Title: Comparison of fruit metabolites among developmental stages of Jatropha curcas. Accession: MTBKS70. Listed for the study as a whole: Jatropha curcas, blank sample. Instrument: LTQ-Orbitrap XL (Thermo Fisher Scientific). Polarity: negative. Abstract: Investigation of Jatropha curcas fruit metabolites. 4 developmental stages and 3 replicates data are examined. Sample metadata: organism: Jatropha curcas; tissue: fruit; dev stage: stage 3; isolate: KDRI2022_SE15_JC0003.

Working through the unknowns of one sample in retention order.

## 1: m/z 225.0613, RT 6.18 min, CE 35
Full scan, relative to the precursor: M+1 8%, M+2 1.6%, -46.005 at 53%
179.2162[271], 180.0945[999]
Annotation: Ion formula probably C7H13O8-. Another ion of the same compound would help confirm this. Much of the strong signal is not assigned to this ion.

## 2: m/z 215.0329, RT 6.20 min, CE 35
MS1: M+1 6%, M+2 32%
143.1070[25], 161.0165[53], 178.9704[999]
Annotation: Ion formula probably C6H12ClO6-. A better scan would help confirm this. Much of the strong signal is not assigned to this ion.

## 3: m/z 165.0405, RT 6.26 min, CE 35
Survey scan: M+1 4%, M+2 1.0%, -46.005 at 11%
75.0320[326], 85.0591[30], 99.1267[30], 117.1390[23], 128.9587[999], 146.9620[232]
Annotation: Ion formula probably C5H9O6-. A better scan would help confirm this. Much of the strong signal is not assigned to this ion.

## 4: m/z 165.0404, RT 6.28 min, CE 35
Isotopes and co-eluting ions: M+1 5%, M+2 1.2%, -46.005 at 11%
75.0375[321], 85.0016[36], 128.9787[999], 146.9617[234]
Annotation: Ion formula probably C5H9O6-. A better scan would help confirm this. Much of the strong signal is not assigned to this ion.

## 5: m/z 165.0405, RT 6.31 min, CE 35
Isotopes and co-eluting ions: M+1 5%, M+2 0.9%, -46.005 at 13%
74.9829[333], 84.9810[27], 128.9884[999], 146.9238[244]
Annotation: Ion formula probably C5H9O6-. A better scan would help confirm this. Much of the strong signal is not assigned to this ion.

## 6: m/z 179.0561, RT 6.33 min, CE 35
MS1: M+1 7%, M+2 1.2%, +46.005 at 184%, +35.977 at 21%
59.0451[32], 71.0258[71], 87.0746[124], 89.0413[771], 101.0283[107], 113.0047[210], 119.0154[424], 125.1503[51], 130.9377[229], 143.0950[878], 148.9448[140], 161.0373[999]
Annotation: Ion formula probably C6H11O6-. Another ion of the same compound would help confirm this. Much of the strong signal is not assigned to this ion.

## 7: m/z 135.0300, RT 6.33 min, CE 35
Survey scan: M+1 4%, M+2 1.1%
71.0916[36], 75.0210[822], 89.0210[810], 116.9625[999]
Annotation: Ion formula probably C4H7O5-. Much of the strong signal is not assigned to this ion.

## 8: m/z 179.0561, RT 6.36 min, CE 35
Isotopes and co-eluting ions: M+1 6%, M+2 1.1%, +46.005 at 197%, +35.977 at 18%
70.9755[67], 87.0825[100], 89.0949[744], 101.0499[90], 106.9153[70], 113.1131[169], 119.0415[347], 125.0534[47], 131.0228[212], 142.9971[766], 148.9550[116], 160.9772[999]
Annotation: Ion formula probably C6H11O6-. Another ion of the same compound would help confirm this. Much of the strong signal is not assigned to this ion.
